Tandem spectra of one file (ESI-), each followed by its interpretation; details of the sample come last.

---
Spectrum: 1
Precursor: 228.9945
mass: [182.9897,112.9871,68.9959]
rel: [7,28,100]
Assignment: Ion formula probably C4H3F6O4-. RT = 10.1 min Collision energy 53.
Peaks: m/z 68.9959 CF3- | m/z 182.9897 C3HF6O2-

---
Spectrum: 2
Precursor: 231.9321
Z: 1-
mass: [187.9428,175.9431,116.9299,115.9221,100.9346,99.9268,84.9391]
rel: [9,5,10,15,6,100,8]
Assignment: Reads as inorganic or metal-containing ion. RT = 10.1 min Collision energy 53.

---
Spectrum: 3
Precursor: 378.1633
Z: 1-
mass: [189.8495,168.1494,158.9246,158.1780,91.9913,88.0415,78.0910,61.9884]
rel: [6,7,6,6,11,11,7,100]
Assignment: Tentative formulas, best first: C19H22F2N3O3-, score 0.10. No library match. RT = 10.2 min Collision energy 53.

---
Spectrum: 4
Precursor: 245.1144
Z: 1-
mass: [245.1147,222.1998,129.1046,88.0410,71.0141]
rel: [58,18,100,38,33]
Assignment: C10H17N2O5-; most likely C10H18N2O5 as [M-H]-. No structure assigned. RT = 10.0 min Collision energy 53.

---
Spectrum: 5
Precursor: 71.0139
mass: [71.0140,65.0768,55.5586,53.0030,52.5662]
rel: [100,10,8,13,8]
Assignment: Ion formula probably C3H3O2-. This scan alone may not settle the call. RT = 9.9 min Collision energy 53.

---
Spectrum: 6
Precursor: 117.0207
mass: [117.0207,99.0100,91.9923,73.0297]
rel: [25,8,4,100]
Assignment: Ion formula probably C5HN4-. Another ion of the same compound would help confirm this. RT = 10.0 min Collision energy 53.

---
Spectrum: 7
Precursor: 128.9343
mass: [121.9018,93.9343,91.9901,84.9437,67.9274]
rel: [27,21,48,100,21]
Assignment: Reads as inorganic or metal-containing ion. The spectrum may be mixed. RT = 10.2 min Collision energy 53.

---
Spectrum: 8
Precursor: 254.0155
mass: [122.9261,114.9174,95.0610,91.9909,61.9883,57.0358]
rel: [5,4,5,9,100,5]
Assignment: Tentative formulas, best first: C7H12NO5S2-, score 0.11. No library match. RT = 10.1 min Collision energy 53.

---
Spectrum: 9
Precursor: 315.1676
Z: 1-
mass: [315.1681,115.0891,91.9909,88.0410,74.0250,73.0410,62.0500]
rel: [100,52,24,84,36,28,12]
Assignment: C13H23N4O5-; most likely C13H24N4O5 as [M-H]-. No structure assigned. RT = 10.1 min Collision energy 53.
Peaks: m/z 73.0410 C2H5N2O- | m/z 74.0250 C2H4NO2- | m/z 88.0410 C3H6NO2- | m/z 315.1681 precursor

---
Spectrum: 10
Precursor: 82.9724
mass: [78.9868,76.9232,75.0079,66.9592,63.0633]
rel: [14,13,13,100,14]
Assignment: Reads as inorganic or metal-containing ion. RT = 10.0 min Collision energy 53.

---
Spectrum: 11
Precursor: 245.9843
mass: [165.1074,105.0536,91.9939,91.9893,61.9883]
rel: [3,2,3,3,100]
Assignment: Tentative formulas, best first: C4H9NO7PS-, score 0.65. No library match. RT = 10.0 min Collision energy 53.

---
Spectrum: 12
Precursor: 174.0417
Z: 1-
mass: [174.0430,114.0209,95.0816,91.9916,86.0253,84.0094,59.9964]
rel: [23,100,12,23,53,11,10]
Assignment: Mass differences fit C2H4O2 to 114.0209. Low-mass fragments fit 84.0094 C3H2NO2-. No confident formula. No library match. RT = 10.1 min Collision energy 53.

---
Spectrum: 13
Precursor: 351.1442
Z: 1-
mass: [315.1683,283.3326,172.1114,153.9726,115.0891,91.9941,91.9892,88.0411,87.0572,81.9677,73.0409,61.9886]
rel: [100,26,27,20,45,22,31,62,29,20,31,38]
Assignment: Ion formula probably C13H24ClN4O5-. RT = 10.1 min Collision energy 53.
Peaks: m/z 73.0409 C2H5N2O- | m/z 87.0572 C3H7N2O- | m/z 88.0411 C3H6NO2- | m/z 315.1683 C13H23N4O5-

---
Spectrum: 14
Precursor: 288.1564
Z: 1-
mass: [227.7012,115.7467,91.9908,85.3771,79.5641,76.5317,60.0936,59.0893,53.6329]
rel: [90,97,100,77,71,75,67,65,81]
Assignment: Ion formula C12H22N3O5-; adduct and structure open. This scan alone may not settle the call. Some main peaks are unassigned, so the spectrum may be mixed. RT = 10.2 min Collision energy 53.

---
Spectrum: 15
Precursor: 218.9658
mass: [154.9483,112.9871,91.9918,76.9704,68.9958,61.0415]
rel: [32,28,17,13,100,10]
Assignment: Ion formula probably C3H2ClF6O2-. This scan alone may not settle the call. RT = 10.1 min Collision energy 53.
Peaks: m/z 68.9958 CF3-

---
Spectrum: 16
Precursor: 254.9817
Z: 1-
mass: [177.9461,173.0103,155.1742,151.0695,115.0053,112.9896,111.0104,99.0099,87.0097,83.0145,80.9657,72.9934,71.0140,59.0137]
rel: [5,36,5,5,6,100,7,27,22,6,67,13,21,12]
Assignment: C6H7O9S-; most likely C6H8O9S as [M-H]-. No structure assigned. RT = 9.9 min Collision energy 53.
Possible structures for C6H8O9S [M-H]- (probability): ascorbic acid 2-sulfate, O=C1OC(C(O)CO)C(O)=C1OS(=O)(=O)O 0.21 | Ascorbic acid 3-sulfate, O=C1OC(C(O)CO)C(OS(=O)(=O)O)=C1O 0.08 | O=C1OC(C(O)CO)(S(=O)(=O)O)C(O)=C1O 0.05 | not listed 0.66
Peaks: m/z 59.0137 C2H3O2- | m/z 71.0140 C3H3O2- | m/z 72.9934 C2HO3- | m/z 80.9657 HO3S- | m/z 83.0145 C4H3O2- | m/z 87.0097 C3H3O3- | m/z 173.0103 C6H5O6-

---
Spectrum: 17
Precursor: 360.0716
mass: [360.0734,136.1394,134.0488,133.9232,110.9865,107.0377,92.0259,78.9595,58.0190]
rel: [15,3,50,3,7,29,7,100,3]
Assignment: [M-H]- of C11H16N5O7P; best candidate, uncertain: COP(=O)(O)OCC1OC(n2cnc3c(N)ncnc32)C(O)C1O. RT = 10.2 min Collision energy 53.
Possible structures for C11H16N5O7P [M-H]- (probability): COP(=O)(O)OCC1OC(n2cnc3c(N)ncnc32)C(O)C1O 0.68 | COP(=O)(O)OC1C(CO)OC(n2cnc3c(N)ncnc32)C1O 0.07 | 2'-O-methyladenosine 5'-monophosphate, COC1C(O)C(COP(=O)(O)O)OC1n1cnc2c(N)ncnc21 0.03 | not listed 0.22
Peaks: m/z 78.9595 O3P- | m/z 92.0259 C4H2N3- | m/z 360.0734 precursor

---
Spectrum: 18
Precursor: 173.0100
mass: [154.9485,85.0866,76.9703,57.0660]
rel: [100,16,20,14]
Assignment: Reads as inorganic or metal-containing ion. RT = 10.2 min Collision energy 53.

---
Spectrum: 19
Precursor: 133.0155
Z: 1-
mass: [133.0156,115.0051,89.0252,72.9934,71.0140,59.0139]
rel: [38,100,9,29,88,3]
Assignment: Ion formula probably C5HN4O-. This scan alone may not settle the call. RT = 10.1 min Collision energy 53.

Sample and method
Sample origin: Mus musculus
Mass spectrometer: Thermo Q Exactive Orbitrap
Study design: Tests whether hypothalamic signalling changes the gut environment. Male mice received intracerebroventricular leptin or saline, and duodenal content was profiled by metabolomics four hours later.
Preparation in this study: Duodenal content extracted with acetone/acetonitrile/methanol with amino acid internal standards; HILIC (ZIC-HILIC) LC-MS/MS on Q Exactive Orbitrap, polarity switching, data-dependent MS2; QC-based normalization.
Treatment: intracerebroventricular leptin
Dose: 3 µg per mouse
Time: 4 h after injection
Material: duodenum intestinal content
Study: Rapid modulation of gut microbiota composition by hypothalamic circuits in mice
